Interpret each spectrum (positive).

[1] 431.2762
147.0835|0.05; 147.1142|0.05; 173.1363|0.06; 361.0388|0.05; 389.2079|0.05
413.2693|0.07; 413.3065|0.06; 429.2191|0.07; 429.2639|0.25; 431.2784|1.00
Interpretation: The ion is C24H40NaO5+. This scan alone may not settle the call. RT = 5.2 min

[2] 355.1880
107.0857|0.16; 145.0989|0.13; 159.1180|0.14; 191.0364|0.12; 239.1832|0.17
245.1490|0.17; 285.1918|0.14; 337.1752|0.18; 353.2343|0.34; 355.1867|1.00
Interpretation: Best ion formula, uncertain: C20H28NaO4+. RT = 5.2 min

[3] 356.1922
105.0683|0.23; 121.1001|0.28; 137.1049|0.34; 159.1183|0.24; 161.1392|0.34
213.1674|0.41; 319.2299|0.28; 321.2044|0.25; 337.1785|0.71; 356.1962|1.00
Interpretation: Best ion formula, uncertain: C20H28NaO4+. What was isolated is the M+1 isotope of that ion. RT = 5.2 min

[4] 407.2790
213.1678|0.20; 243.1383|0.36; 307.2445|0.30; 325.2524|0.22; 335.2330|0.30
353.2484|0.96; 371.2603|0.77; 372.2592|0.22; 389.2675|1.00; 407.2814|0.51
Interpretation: [M+H]+ of C24H38O5; best candidate, uncertain: 3-alpha-7-beta-12-keto, CC(CCC(=O)O)C1CCC2C3C(O)CC4CC(O)CCC4(C)C3CC(=O)C12C. (p = 0.55). RT = 5.2 min.
Assigned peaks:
307.2445: C23H31+ (loss of CH8O5)
325.2524: C23H33O+ (loss of CH6O4)
353.2484: C24H33O2+ (loss of 3 H2O)
371.2603: C24H35O3+ (loss of 2 H2O)
389.2675: C24H37O4+ (loss of H2O)
407.2814: C24H39O5+ precursor
Ranked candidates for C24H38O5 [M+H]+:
3-alpha-7-beta-12-keto, CC(CCC(=O)O)C1CCC2C3C(O)CC4CC(O)CCC4(C)C3CC(=O)C12C, p=55%
3alpha,12beta-Dihydroxy-11-oxo-5beta-cholan-24-oic Acid, CC(CCC(=O)O)C1CCC2C3CCC4CC(O)CCC4(C)C3C(=O)C(O)C12C, p=5%
CC(CCC(=O)O)C1CC(=O)C2C3CCC4CC(O)CCC4(C)C3CC(O)C12C, p=4%
none of these, p=36%

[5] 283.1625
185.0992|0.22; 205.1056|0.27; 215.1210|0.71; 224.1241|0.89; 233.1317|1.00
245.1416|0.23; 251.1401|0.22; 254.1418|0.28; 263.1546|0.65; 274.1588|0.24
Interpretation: Best ion formula, uncertain: C12H24N2NaO4+. This scan alone may not settle the call. Much of the strong signal is not assigned to this ion. RT = 5.2 min

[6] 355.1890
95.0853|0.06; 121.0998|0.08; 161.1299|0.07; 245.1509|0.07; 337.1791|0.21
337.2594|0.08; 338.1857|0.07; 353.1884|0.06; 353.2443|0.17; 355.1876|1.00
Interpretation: Best ion formula, uncertain: C20H28NaO4+. This scan alone may not settle the call. (p = 0.79). RT = 5.2 min.
Assigned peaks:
95.0853: C7H11+
245.1509: C14H22NaO2+ (loss of C6H6O2)
337.1791: C20H26NaO3+ (loss of H2O)
355.1876: C20H28NaO4+ precursor

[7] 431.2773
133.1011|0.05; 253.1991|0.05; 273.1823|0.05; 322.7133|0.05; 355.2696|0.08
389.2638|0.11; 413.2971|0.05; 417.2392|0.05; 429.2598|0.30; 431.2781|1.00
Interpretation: No confident formula. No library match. RT = 5.2 min

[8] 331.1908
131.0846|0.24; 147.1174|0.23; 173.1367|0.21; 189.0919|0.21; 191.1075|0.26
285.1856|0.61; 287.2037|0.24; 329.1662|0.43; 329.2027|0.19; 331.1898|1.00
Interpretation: Ion C20H27O4+, likely [M+H]+ of C20H26O4; structure open. RT = 5.2 min

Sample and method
Organism or sample type: Mus musculus
Instrument: maXis
Extract: ethanol-water (9:1)
Strain: FVB
Treatment: high-fat diet
Material: feces
Antibiotics: none
Health: FVB NASH driven HCC, CD8ko
Time: 5 months
Genotype: Cd8a knockout
Method: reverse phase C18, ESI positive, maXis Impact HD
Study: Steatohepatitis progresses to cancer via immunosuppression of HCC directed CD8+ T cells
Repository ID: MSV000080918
